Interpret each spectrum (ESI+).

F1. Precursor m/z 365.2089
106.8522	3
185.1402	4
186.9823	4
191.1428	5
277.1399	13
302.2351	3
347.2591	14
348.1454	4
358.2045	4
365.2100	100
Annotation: Best ion formula, uncertain: C22H30NaO3+. A better scan would help confirm this. RT 6.6 min.

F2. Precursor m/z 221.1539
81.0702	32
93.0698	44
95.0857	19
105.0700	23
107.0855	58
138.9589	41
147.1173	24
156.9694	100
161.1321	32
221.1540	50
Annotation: The ion is C14H21O2+. RT 6.6 min.
Assigned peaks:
- 81.0702 = C6H9+
- 93.0698 = C7H9+
- 95.0857 = C7H11+
- 105.0700 = C8H9+
- 107.0855 = C8H11+
- 147.1173 = C11H15+ loss of C3H6O2
- 161.1321 = C12H17+ loss of C2H4O2
- 221.1540 = C14H21O2+ (precursor)

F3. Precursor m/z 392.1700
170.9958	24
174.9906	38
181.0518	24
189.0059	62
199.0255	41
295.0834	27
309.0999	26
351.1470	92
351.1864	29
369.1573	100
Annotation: No annotation. RT 6.6 min.

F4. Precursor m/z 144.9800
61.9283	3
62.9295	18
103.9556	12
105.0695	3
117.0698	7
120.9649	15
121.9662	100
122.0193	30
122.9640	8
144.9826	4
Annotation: Reads as inorganic or metal-containing ion. RT 6.6 min.

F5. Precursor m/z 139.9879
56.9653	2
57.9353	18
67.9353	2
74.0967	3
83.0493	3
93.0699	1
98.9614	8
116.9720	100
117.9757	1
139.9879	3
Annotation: Reads as inorganic or metal-containing ion. A better scan would help confirm this. RT 6.6 min.

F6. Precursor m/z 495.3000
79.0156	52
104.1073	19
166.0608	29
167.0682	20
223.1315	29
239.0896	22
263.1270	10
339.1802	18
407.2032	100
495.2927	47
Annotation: Small ions: 104.1073 C5H14NO+. Possible markers: 104.1073 (choline). RT 6.6 min.

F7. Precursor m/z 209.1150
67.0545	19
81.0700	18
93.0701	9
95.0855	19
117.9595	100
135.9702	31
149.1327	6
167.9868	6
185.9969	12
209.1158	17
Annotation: The ion is C10H18NaO3+. This ion alone may not settle the call. Some main peaks are unassigned, so the spectrum may be mixed. RT 6.6 min.

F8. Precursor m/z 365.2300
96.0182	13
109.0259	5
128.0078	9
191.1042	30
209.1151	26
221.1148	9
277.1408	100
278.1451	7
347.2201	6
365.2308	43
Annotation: A weak lead: FA 18:2;O3 methyl ester, C19H34O5, [M+Na]+. A better scan would help confirm this. RT 6.6 min.
Assigned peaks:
- 109.0259 = C4H6NaO2+
- 191.1042 = C10H16NaO2+
- 209.1151 = C10H18NaO3+
- 221.1148 = C11H18NaO3+
- 277.1408 = C14H22NaO4+ loss of C5H12O
- 347.2201 = C19H32NaO4+ loss of H2O
- 365.2308 = C19H34NaO5+ (precursor)

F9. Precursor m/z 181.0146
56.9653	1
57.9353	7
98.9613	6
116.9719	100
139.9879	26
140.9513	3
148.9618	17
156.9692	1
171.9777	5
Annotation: Reads as inorganic or metal-containing ion. RT 6.6 min.

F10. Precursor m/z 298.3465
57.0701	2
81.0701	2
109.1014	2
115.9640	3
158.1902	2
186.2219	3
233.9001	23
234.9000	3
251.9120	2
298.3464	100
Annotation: Best ion formula, uncertain: C20H44N+. A better scan would help confirm this. RT 6.7 min.

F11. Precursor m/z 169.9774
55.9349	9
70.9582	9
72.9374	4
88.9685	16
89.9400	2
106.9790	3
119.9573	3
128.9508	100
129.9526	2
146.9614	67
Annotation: Reads as inorganic or metal-containing ion. RT 6.7 min.

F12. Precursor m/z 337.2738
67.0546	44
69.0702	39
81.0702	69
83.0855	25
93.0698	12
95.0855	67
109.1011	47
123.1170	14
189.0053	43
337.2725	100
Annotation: Likely the lipid MG 18:2 (C21H38O4, [M+H-H2O]+). RT 6.7 min.
Assigned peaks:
- 67.0546 = C5H7+
- 69.0702 = C5H9+
- 81.0702 = C6H9+
- 83.0855 = C6H11+
- 93.0698 = C7H9+
- 95.0855 = C7H11+
- 109.1011 = C8H13+
- 123.1170 = C9H15+
- 337.2725 = C21H37O3+ (precursor)

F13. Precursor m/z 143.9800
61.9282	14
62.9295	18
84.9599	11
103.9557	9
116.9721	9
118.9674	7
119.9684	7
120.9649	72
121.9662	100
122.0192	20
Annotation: Reads as inorganic or metal-containing ion. RT 6.7 min.

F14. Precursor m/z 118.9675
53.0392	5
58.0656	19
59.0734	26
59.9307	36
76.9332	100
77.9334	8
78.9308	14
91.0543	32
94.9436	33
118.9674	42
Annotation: Reads as inorganic or metal-containing ion. RT 6.7 min.

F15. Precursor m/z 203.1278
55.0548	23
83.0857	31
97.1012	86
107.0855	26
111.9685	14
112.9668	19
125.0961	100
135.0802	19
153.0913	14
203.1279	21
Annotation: Tentatively COC(=O)CCCCCCCC(=O)O (C10H18O4, [M+H]+). RT 6.7 min.
Assigned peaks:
- 55.0548 = C4H7+
- 83.0857 = C6H11+
- 97.1012 = C7H13+
- 107.0855 = C8H11+ loss of C2H8O4
- 125.0961 = C8H13O+ loss of C2H6O3
- 135.0802 = C9H11O+ loss of CH8O3
- 153.0913 = C9H13O2+ loss of CH6O2
- 203.1279 = C10H19O4+ (precursor)
Possible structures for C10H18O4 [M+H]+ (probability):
- COC(=O)CCCCCCCC(=O)O (0.64)
- Sebacic acid, O=C(O)CCCCCCCCC(=O)O (0.09)
- none of these (0.27)

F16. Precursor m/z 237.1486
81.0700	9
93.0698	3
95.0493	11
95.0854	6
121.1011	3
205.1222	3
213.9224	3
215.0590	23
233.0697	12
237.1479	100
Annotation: The ion is C14H21O3+. A better scan would help confirm this. RT 6.8 min.
Assigned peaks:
- 81.0700 = C6H9+
- 93.0698 = C7H9+
- 95.0493 = C6H7O+
- 95.0854 = C7H11+
- 121.1011 = C9H13+
- 205.1222 = C13H17O2+ loss of CH4O
- 237.1479 = C14H21O3+ (precursor)

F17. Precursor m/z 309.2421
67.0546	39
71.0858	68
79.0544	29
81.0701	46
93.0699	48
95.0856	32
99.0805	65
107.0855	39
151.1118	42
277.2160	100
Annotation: A weak lead: FA 18:3;O methyl ester, C19H32O3, [M+H]+. RT 6.8 min.
Assigned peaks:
- 67.0546 = C5H7+
- 71.0858 = C5H11+
- 79.0544 = C6H7+
- 81.0701 = C6H9+
- 93.0699 = C7H9+
- 95.0856 = C7H11+
- 99.0805 = C6H11O+
- 107.0855 = C8H11+
- 151.1118 = C10H15O+
- 277.2160 = C18H29O2+ loss of CH4O

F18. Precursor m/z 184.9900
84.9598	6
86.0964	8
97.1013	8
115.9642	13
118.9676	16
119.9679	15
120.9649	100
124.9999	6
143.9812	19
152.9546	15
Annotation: Reads as inorganic or metal-containing ion. RT 6.8 min.

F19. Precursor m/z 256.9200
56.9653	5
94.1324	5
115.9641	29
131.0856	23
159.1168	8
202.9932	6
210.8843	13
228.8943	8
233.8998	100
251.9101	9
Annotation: Reads as inorganic or metal-containing ion. A better scan would help confirm this. RT 6.8 min.

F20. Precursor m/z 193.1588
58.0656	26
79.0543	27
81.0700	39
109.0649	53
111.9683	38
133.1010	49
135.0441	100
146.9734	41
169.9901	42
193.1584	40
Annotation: The ion is C13H21O+. RT 6.8 min.
Assigned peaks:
- 79.0543 = C6H7+
- 81.0700 = C6H9+
- 109.0649 = C7H9O+ loss of C6H12
- 133.1010 = C10H13+ loss of C3H8O
- 193.1584 = C13H21O+ (precursor)

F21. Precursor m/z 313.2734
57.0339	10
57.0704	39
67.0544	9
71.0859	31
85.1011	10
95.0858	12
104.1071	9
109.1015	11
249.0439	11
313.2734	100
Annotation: Likely the lipid MG 16:0 (C19H38O4, [M+H-H2O]+). RT 6.8 min.
Assigned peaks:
- 57.0339 = C3H5O+
- 57.0704 = C4H9+
- 67.0544 = C5H7+
- 71.0859 = C5H11+
- 85.1011 = C6H13+
- 95.0858 = C7H11+
- 109.1015 = C8H13+
- 313.2734 = C19H37O3+ (precursor)

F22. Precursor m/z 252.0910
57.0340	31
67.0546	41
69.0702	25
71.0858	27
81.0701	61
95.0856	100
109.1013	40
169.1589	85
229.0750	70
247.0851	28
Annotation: Small ions: 109.1013 C8H13+, 95.0856 C7H11+, 81.0701 C6H9+, 71.0858 C5H11+, 69.0702 C5H9+, 67.0546 C5H7+, 57.0340 C3H5O+. RT 6.9 min.

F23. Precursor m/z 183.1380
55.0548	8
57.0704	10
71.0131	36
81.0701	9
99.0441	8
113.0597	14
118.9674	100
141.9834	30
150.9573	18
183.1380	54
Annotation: Best ion formula, uncertain: C11H19O2+. Some main peaks are unassigned, so the spectrum may be mixed. RT 6.9 min.

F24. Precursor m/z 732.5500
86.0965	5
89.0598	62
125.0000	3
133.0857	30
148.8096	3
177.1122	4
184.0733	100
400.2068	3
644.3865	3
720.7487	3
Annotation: Tentative formulas, best first: C38H80NNaO8P+ (score 0.13, explains 82%). Small ions: 133.0857 C6H13O3+, 89.0598 C4H9O2+, 86.0965 C5H12N+. Possible markers: 133.0857 (polyethylene glycol unit), 89.0598 (polyethylene glycol unit). RT 6.9 min.

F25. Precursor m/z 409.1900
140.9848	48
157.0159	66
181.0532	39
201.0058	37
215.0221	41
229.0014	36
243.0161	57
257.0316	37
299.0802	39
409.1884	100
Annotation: Reads as metal adduct ion. RT 6.9 min.

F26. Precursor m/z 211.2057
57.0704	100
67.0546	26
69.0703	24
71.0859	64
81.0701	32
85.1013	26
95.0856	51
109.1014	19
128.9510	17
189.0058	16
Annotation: [M+H-H2O]+ of C14H28O2; a weak lead is Myristic acid, CCCCCCCCCCCCCC(=O)O or something close to it. Likely class: Fatty Acyls. RT 6.9 min.
Assigned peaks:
- 57.0704 = C4H9+
- 67.0546 = C5H7+
- 69.0703 = C5H9+
- 71.0859 = C5H11+
- 81.0701 = C6H9+
- 85.1013 = C6H13+
- 95.0856 = C7H11+
- 109.1014 = C8H13+
Possible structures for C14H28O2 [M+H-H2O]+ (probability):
- Myristic acid, CCCCCCCCCCCCCC(=O)O (0.66)
- 2-hydroxytetradecan-5-one, CCCCCCCCCC(=O)CCC(C)O (0.08)
- 1-hydroxytetradecan-4-one, CCCCCCCCCCC(=O)CCCO (0.05)
- none of these (0.21)

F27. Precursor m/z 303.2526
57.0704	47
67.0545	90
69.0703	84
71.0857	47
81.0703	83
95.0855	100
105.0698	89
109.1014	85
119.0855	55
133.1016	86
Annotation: C17H35O4+; most likely C17H34O4 as [M+H]+. No structure assigned. A better scan would help confirm this. RT 6.9 min.
Assigned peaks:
- 57.0704 = C4H9+
- 67.0545 = C5H7+
- 69.0703 = C5H9+
- 71.0857 = C5H11+
- 81.0703 = C6H9+
- 95.0855 = C7H11+
- 105.0698 = C8H9+
- 109.1014 = C8H13+
- 119.0855 = C9H11+
- 133.1016 = C10H13+

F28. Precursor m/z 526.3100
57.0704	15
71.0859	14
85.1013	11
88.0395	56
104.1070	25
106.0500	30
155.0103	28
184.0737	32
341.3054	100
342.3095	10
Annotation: Small ions: 106.0500 C3H8NO3+, 104.1070 C5H14NO+, 88.0395 C3H6NO2+, 85.1013 C6H13+, 71.0859 C5H11+, 57.0704 C4H9+. Possible markers: 104.1070 (choline). RT 6.9 min.

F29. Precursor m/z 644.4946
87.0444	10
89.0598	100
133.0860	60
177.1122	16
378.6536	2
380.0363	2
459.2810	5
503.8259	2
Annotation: C32H70NO11+; most likely C32H66O11 as [M+NH4]+. No structure assigned. Likely class: Organooxygen compounds. RT 6.9 min.
Assigned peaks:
- 87.0444 = C4H7O2+
- 89.0598 = C4H9O2+
- 133.0860 = C6H13O3+
- 177.1122 = C8H17O4+
- 459.2810 = C20H43O11+
Possible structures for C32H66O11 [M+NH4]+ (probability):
- CCCCCCCCCCCCOCCOCCOCCOCCOCCOCCOCCOCCOCCOCCO (0.37)
- CC(C)CC(C)CC(CC(C)C)OCCOCCOCCOCCOCCOCCOCCOCCOCCOCCO (0.06)
- CCCCCCCCCCC(C)OCCOCCOCCOCCOCCOCCOCCOCCOCCOCCO (in silico) (0.04)
- none of these (0.53)

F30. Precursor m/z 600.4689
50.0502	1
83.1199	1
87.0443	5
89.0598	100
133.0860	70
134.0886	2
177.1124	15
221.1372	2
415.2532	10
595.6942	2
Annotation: [M+NH4]+ of C30H62O10; probably Polidocanol, CCCCCCCCCCCCOCCOCCOCCOCCOCCOCCOCCOCCOCCO or a near isomer. RT 6.9 min.
Assigned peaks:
- 87.0443 = C4H7O2+
- 89.0598 = C4H9O2+
- 133.0860 = C6H13O3+
- 177.1124 = C8H17O4+
- 415.2532 = C18H39O10+
Possible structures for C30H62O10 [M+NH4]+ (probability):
- Polidocanol, CCCCCCCCCCCCOCCOCCOCCOCCOCCOCCOCCOCCOCCO (0.86)
- none of these (0.14)

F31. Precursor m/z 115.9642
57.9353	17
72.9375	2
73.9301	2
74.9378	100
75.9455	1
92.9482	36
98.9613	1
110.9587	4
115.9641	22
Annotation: Reads as inorganic or metal-containing ion. RT 6.9 min.

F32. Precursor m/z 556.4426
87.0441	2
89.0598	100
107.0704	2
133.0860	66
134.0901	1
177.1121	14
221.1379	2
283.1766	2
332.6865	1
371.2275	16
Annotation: [M+NH4]+ of C28H58O9; probably Octaethylene glycol monododecyl ether, CCCCCCCCCCCCOCCOCCOCCOCCOCCOCCOCCOCCO or a near isomer. Likely class: Organooxygen compounds. RT 7.0 min.
Assigned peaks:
- 89.0598 = C4H9O2+
- 133.0860 = C6H13O3+
- 177.1121 = C8H17O4+
- 371.2275 = C16H35O9+
Possible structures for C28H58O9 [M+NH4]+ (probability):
- Octaethylene glycol monododecyl ether, CCCCCCCCCCCCOCCOCCOCCOCCOCCOCCOCCOCCO (0.75)
- none of these (0.25)

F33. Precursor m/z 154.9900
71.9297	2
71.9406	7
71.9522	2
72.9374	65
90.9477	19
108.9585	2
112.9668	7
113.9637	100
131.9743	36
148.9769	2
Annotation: Reads as inorganic or metal-containing ion. RT 7.0 min.

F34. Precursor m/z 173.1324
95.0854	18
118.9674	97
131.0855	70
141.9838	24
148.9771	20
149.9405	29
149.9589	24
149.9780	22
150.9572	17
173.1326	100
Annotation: The ion is C13H17+. A better scan would help confirm this. Some main peaks are unassigned, so the spectrum may be mixed. RT 7.0 min.

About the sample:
Sample origin: Mus musculus
Mass spectrometer: Q Exactive
Study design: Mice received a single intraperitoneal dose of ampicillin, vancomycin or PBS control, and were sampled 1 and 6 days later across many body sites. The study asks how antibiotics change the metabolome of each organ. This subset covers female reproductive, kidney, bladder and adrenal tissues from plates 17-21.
Sex: female
Method: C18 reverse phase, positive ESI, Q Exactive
Extract: methanol-water (1:1)
Material: ovary
Dataset: ABX 3D Mouse Plates 17-21
Tags: Antibiotics, mouse models
Accession: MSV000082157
